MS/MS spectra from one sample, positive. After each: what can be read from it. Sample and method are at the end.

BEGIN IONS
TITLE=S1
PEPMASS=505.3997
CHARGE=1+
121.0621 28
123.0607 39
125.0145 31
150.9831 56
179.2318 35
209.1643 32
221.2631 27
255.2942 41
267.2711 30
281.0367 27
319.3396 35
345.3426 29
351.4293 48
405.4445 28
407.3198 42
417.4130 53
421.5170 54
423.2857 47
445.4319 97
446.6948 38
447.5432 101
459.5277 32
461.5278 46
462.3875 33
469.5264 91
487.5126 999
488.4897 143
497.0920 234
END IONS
Ion formula probably C30H53N2O4+. A better scan would help confirm this. Retention time: 63.2 min.

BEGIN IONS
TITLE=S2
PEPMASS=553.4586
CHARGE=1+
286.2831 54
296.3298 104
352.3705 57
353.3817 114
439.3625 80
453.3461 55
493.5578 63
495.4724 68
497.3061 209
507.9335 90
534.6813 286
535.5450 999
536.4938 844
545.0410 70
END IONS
Ion formula probably C35H62NaO3+. Another ion of the same compound would help confirm this. Retention time: 62.4 min.

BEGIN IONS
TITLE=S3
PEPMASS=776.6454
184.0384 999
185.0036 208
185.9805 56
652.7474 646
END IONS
Ion formula probably C44H89NO7P+. The selected precursor is its M+2 isotope peak. Retention time: 61.4 min.

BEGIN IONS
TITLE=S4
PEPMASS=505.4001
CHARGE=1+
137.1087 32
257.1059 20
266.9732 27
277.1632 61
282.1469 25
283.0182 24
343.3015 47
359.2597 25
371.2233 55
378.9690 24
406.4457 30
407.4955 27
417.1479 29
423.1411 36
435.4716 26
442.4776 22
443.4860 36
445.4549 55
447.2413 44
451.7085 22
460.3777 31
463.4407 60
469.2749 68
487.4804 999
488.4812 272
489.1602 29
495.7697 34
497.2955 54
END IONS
Reads as siloxane background ion. A better scan would help confirm this. Retention time: 51.9 min.

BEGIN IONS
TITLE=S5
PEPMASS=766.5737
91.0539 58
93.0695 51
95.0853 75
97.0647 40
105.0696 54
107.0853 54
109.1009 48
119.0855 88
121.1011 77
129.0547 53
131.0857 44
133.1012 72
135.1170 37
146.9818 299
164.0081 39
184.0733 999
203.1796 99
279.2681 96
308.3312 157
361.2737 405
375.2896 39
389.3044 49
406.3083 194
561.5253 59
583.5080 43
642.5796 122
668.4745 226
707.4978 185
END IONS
Ion formula probably C44H81NO7P+. Retention time: 60.2 min.
Annotated peaks: 91.0539 C7H7+; 93.0695 C7H9+; 95.0853 C7H11+; 97.0647 C6H9O+; 105.0696 C8H9+; 107.0853 C8H11+; 109.1009 C8H13+; 119.0855 C9H11+; 121.1011 C9H13+; 129.0547 C6H9O3+; 131.0857 C10H11+; 133.1012 C10H13+; 184.0733 C5H15NO4P+; 203.1796 C15H23+; 279.2681 C19H35O+; 308.3312 C21H42N+; 361.2737 C23H37O3+; 389.3044 C25H41O3+; 406.3083 C21H45NO4P+; 561.5253 C37H69O3+; 583.5080 C39H67O3+

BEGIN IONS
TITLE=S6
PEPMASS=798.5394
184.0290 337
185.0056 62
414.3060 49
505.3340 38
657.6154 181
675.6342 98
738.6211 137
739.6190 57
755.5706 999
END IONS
Ion formula probably C45H78NNaO7P+. A better scan would help confirm this. Retention time: 57.7 min.

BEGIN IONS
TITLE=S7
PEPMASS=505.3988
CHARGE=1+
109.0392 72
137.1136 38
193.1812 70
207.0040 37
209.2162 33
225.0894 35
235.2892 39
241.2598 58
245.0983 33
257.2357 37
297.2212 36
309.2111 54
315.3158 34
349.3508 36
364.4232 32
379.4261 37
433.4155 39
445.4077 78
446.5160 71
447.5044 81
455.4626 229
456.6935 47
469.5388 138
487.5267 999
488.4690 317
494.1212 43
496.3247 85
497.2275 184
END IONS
Ion formula probably C30H53N2O4+. A better scan would help confirm this. Retention time: 62.1 min.

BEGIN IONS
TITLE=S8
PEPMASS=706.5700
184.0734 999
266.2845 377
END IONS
Likely the lipid PC O-31:0 (C39H80NO7P, [M+H]+). Retention time: 55.5 min.
Annotated peaks: 184.0734 C5H15NO4P+; 266.2845 C18H36N+

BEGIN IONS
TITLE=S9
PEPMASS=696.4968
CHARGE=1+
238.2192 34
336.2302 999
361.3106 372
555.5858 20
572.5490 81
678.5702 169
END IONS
Ion formula probably C39H71NO7P+. Retention time: 51.8 min.
Annotated peaks: 336.2302 C16H35NO4P+; 361.3106 C24H41O2+

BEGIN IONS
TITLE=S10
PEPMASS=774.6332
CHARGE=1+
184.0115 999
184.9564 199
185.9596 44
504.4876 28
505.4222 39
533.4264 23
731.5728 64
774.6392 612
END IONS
Ion formula probably C44H89NO7P+. Another ion of the same compound would help confirm this. Retention time: 61.0 min.

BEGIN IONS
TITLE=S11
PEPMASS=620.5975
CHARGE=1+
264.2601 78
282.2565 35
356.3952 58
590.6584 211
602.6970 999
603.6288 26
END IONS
Reads as inorganic or metal-containing ion. Retention time: 60.6 min.

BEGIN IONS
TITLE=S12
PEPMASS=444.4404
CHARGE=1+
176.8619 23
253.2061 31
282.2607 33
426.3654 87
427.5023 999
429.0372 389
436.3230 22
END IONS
Ion formula probably C27H58NO3+. A better scan would help confirm this. Some main peaks are unassigned, so the spectrum may be mixed. Retention time: 52.3 min.

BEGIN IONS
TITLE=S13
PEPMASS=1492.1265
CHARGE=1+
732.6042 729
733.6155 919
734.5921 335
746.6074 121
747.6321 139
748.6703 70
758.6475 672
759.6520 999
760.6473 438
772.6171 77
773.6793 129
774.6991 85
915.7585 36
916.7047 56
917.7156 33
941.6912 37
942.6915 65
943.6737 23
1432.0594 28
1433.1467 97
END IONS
Ion formula probably C82H161N2O16P2+. Another ion of the same compound would help confirm this. Some main peaks are unassigned, so the spectrum may be mixed. Retention time: 53.1 min.

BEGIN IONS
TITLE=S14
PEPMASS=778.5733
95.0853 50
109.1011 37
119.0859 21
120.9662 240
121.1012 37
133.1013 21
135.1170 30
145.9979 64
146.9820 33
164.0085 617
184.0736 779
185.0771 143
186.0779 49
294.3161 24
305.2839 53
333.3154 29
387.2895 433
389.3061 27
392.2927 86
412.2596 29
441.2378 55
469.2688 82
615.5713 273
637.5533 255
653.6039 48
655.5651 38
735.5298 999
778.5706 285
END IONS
Ion formula probably C43H82NNaO7P+. Retention time: 61.0 min.
Annotated peaks: 95.0853 C7H11+; 145.9979 C2H6NNaO3P+; 164.0085 C2H8NNaO4P+; 305.2839 C21H37O+; 387.2895 C25H39O3+; 441.2378 C21H39NaO6P+; 469.2688 C23H43NaO6P+; 735.5298 C41H77NaO7P+; 778.5706 C43H82NNaO7P+ precursor

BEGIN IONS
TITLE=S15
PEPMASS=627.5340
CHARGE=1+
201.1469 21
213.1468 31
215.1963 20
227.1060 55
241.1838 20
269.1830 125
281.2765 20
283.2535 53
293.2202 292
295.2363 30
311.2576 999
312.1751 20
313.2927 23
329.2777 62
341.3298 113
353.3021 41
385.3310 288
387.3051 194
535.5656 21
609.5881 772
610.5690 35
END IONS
Ion formula probably C41H71O4+. Retention time: 61.1 min.

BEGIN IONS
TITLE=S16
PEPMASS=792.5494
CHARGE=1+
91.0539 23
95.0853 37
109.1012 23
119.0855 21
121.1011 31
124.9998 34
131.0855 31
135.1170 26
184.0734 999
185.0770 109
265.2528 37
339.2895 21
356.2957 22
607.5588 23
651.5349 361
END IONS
Ion formula probably C45H79NO8P+. Retention time: 54.4 min.
Annotated peaks: 184.0734 C5H15NO4P+; 651.5349 C43H71O4+

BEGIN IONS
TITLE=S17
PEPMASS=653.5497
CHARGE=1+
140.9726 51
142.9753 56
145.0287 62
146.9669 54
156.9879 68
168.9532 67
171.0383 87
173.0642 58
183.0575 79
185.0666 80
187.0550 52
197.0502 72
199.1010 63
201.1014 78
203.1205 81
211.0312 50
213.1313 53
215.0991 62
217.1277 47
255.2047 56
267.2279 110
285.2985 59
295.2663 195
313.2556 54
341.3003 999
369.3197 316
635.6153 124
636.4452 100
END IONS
Composition C43H73O4+; not identified further. A better scan would help confirm this. Some main peaks are unassigned, so the spectrum may be mixed. Retention time: 51.7 min.

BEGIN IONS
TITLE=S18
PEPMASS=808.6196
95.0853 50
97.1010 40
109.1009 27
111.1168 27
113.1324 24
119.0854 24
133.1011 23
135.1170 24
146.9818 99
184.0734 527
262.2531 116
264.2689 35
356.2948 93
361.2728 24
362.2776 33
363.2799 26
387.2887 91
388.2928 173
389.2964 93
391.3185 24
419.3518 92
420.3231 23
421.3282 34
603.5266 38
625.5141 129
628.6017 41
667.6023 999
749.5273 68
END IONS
Ion formula probably C47H87NO7P+. Retention time: 61.8 min.
Annotated peaks: 95.0853 C7H11+; 184.0734 C5H15NO4P+; 262.2531 C18H32N+; 356.2948 C24H38NO+; 387.2887 C25H39O3+; 419.3518 C27H47O3+; 628.6017 C42H78NO2+; 667.6023 C45H79O3+

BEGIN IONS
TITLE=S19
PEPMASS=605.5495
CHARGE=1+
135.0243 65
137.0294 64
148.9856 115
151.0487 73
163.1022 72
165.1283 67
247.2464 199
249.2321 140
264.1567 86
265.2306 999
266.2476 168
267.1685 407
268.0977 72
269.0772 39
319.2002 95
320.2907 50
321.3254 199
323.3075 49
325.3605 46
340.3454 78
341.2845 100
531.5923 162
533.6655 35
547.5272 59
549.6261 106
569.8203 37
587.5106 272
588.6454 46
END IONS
Composition C39H73O4+; not identified further. A better scan would help confirm this. Retention time: 57.3 min.

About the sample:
Species: Homo sapiens
MS platform: LTQ Orbitrap Velos
This injection: time: 3 hours; treatment: MERS-CoV delta4b mutant infection; material: Calu-3 2B4 cells; method: lipidomics, positive mode
Project: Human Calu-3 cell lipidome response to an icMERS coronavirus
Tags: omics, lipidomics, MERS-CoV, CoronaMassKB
